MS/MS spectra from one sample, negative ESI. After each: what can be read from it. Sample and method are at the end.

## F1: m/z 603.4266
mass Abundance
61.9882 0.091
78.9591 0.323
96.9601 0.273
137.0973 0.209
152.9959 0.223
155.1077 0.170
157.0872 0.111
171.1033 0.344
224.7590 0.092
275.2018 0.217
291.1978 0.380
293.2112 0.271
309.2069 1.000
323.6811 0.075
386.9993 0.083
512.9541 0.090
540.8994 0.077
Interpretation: Fragments with one fitting formula: 171.1033 C9H15O3-, 157.0872 C8H13O3-, 155.1077 C9H15O2-, 137.0973 C9H13O-. No formula scored well. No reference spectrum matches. Energy setting: 27.5.

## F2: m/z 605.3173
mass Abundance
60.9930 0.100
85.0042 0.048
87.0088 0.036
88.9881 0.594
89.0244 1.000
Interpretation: Fragments with one fitting formula: 89.0244 C3H5O3-. Ranked ion formulas (unconfirmed): C34H45N4O4S-, score 0.34. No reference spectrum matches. Energy setting: 27.5.

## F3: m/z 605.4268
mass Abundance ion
59.0137 1.000 C2H3O2-
78.9590 0.373
91.0400 0.323 C3H7O3-
171.1025 0.532 C9H15O3-
255.2321 0.247
291.1957 0.177
335.3292 0.256
379.3219 0.222 C24H43O3-
397.3329 0.255 C24H45O4-
471.3645 0.287
Interpretation: Tentative composition C32H61O10-. Energy setting: 27.5.

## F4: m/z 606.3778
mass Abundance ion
59.0137 0.036
78.9590 0.065 O3P-
127.1129 0.022
140.0120 0.049 C2H7NO4P-
171.1028 1.000 C9H15O3-
196.0380 0.021
255.2330 0.328 C16H31O2-
452.2791 0.047 C21H43NO7P-
606.3768 0.151 precursor
Interpretation: Tentatively the lipid PE 25:1;O (C30H58NO9P, [M-H]-). Energy setting: 27.5.

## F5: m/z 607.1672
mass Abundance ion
59.0138 0.432 C2H3O2-
71.0138 0.062 C3H3O2-
73.0295 0.040 C3H5O2-
85.0295 0.074 C4H5O2-
89.0245 0.055 C3H5O3-
101.0244 0.037 C4H5O3-
103.0403 0.036 C4H7O3-
133.0297 0.023
175.0037 0.018
280.0371 0.090
284.0323 0.034
296.0325 0.021
297.0407 0.072 C16H9O6-
298.0481 0.115 C16H10O6-•
299.0561 0.035 C16H11O6-
307.0234 0.037
308.0326 0.311
309.0405 0.055 C17H9O6-
310.0469 0.018
311.0554 0.024
312.0633 0.035
313.0701 0.012
323.0560 0.576 C18H11O6-
324.0603 0.018
338.0433 0.015
341.0655 0.102
344.0523 0.017
353.0670 0.076 C19H13O7-
365.0644 0.033
371.0770 0.084 C19H15O8-
383.0790 0.021
428.0764 0.018
443.0983 0.364 C22H19O10-
487.1219 0.029
607.1669 1.000 precursor
Interpretation: [M-H]- of C28H32O15; a weak lead is Diosmetin 8-C-(2''-rhamnosylglucoside), COc1ccc(-c2cc(=O)c3c(O)cc(O)c(C4OC(CO)C(O)C(O)C4OC4OC(C)C(O)C(O)C4O)c3o2)cc1O or something close to it. Energy setting: 27.5.
Candidates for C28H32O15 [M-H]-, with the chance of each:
6% COc1cc(-c2cc(=O)c3c(O)c(C4OC(CO)C(O)C(O)C4OC4OC(C)C(O)C(O)C4O)c(O)cc3o2)ccc1O
6% 2''-O-rhamnosylscoparin, COc1cc(-c2cc(=O)c3c(O)cc(O)c(C4OC(CO)C(O)C(O)C4OC4OC(C)C(O)C(O)C4O)c3o2)ccc1O
5% Diosmetin 8-C-(2''-rhamnosylglucoside), COc1ccc(-c2cc(=O)c3c(O)cc(O)c(C4OC(CO)C(O)C(O)C4OC4OC(C)C(O)C(O)C4O)c3o2)cc1O
83% something else

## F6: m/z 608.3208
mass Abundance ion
55.0186 0.023
59.0138 0.276 C2H3O2-
61.9881 0.086
78.9591 0.187 O3P-
83.0137 0.044 C4H3O2-
83.0502 0.041 C5H7O-
95.0500 0.031
112.1023 0.031
117.0430 0.026
125.0970 0.059 C8H13O-
129.1731 0.029
139.1129 0.048 C9H15O-
152.9958 0.089 C3H6O5P-
165.1284 0.090 C11H17O-
168.0431 0.049 C4H11NO4P-
191.1067 0.042
193.1580 0.034
209.1184 0.287 C12H17O3-
223.1335 0.030
242.0798 0.039
247.2059 0.065
270.1770 0.029
291.1963 0.326 C18H27O3-
291.2257 0.049
309.2066 0.411 C18H29O4-
323.2223 0.087 C19H31O4-
534.2836 1.000 C25H45NO9P- (loss of C3H6O2)
535.2883 0.065
548.2972 0.049
Interpretation: Tentatively the lipid LPC 18:3;O2 (C26H48NO9P, [M+CH3COO]-). Energy setting: 27.5.

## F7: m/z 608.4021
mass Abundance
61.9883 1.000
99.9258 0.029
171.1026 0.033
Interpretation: Ranked ion formulas (unconfirmed): C30H58NO11-, score 0.71. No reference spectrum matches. Energy setting: 27.5.

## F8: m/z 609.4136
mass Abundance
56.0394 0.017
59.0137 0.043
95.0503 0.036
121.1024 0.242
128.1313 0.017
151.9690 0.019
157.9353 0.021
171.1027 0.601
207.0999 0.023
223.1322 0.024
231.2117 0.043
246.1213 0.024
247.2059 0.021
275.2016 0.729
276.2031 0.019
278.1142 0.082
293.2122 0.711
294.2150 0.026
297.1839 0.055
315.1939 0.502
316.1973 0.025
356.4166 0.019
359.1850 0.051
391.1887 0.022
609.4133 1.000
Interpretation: Fragments with one fitting formula: 171.1027 C9H15O3-, 121.1024 C9H13-, 59.0137 C2H3O2-. No formula scored well. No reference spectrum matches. Energy setting: 27.5.

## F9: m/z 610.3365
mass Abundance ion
59.0138 0.226 C2H3O2-
61.9883 0.025
78.9591 0.153 O3P-
139.1133 0.049 C9H15O-
152.9958 0.045 C3H6O5P-
168.0436 0.022
171.1027 0.229 C9H15O3-
185.1177 0.022
193.1234 0.043 C12H17O2-
197.1180 0.020
211.1343 0.061 C12H19O3-
224.0685 0.027
242.0800 0.042 C7H17NO6P-
293.2122 0.172 C18H29O3-
311.2229 0.587 C18H31O4-
312.2271 0.036
465.2262 0.024
536.2990 1.000 C25H47NO9P- (loss of C3H6O2)
537.3029 0.047
Interpretation: Tentatively the lipid LPC 18:2;O2 (C26H50NO9P, [M+CH3COO]-). Energy setting: 27.5.

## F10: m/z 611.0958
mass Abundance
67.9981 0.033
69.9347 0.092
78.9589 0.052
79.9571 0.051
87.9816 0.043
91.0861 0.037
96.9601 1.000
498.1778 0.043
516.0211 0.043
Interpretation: Likely inorganic or metal-containing ion. Energy setting: 27.5.

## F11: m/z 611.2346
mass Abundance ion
59.0138 0.516 C2H3O2-
61.9883 0.084
71.0138 0.244 C3H3O2-
85.0295 0.040 C4H5O2-
87.0088 0.037
88.9881 0.102 C2HO4-
89.0245 0.367 C3H5O3-
101.0245 0.160 C4H5O3-
113.0246 0.101 C5H5O3-
119.0351 0.122 C4H7O4-
124.0166 0.024
139.0402 0.047 C7H7O3-
143.0354 0.024
151.0038 0.022
166.0272 0.058
167.0351 0.023
179.0564 0.046 C6H11O6-
181.0507 0.062 C9H9O4-
187.0399 0.051 C11H7O3-
217.0506 0.020
233.0825 0.020
293.0458 0.023
308.0688 0.031
323.0919 0.061 C19H15O5-
338.1152 0.042
339.0862 0.027
353.1031 0.032
369.0972 0.101
369.1357 0.063 C21H21O6-
383.1137 0.022
384.1209 0.092
399.1450 1.000 C22H23O7-
400.1486 0.047
611.2365 0.028 precursor
Interpretation: [M-H]- of C29H40O14; a weak lead is COc1cc(C(OC)C2COC(c3cc(OC)c(O)c(OC)c3)C2COC2OC(CO)C(O)C(O)C2O)cc(OC)c1O or something close to it. Energy setting: 27.5.
Candidates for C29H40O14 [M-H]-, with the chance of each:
26% COc1cc(C(OC)C2COC(c3cc(OC)c(O)c(OC)c3)C2COC2OC(CO)C(O)C(O)C2O)cc(OC)c1O
74% something else

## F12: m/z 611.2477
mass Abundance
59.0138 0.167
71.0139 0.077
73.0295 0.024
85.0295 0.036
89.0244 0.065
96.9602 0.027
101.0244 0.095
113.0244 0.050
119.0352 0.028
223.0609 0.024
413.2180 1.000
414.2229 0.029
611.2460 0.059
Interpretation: Fragments with one fitting formula: 101.0244 C4H5O3-, 89.0244 C3H5O3-, 71.0139 C3H3O2-, 59.0138 C2H3O2-. No formula scored well. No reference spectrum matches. Energy setting: 27.5.

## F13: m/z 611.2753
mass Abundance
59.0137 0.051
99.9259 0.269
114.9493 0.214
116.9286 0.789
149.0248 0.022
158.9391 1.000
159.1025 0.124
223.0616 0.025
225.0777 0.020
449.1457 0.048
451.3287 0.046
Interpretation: Fragments with one fitting formula: 159.1025 C8H15O3-, 59.0137 C2H3O2-. No formula scored well. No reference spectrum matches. Energy setting: 27.5.

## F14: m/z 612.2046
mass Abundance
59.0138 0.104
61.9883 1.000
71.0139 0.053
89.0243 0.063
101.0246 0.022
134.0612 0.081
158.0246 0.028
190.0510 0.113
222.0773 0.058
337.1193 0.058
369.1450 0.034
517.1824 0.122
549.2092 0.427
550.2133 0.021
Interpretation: Fragments with one fitting formula: 89.0243 C3H5O3-, 71.0139 C3H3O2-, 59.0138 C2H3O2-. Ranked ion formulas (unconfirmed): C26H34N3O14-, score 0.14. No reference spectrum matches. Energy setting: 27.5.

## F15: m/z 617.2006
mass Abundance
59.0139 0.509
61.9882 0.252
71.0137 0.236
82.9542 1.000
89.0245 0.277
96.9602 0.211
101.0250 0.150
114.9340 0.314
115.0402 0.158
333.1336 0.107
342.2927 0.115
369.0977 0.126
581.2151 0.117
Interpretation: Fragments with one fitting formula: 115.0402 C5H7O3-, 101.0250 C4H5O3-, 89.0245 C3H5O3-, 71.0137 C3H3O2-, 59.0139 C2H3O2-. No formula scored well. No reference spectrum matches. Energy setting: 27.5.

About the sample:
Organism listed for the study: Sagittaria trifolia
Acquired on: Q Exactive
Study: Reference metabolome of Sagittaria trifolia, several tissues, redundant spectra removed
